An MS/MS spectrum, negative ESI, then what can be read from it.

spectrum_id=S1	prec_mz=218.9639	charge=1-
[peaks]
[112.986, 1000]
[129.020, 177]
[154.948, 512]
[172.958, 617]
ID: Reads as inorganic or metal-containing ion. (p = 0.80). Retention 1.2 min. Collision energy 30.

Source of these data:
Mass spectrometer: Thermo Orbitrap Exploris 120
Method: negative ion mode
Treatment: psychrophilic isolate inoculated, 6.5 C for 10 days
Strain: isolate D73
Material: sterilized milk culture
Group: psychrophile
Run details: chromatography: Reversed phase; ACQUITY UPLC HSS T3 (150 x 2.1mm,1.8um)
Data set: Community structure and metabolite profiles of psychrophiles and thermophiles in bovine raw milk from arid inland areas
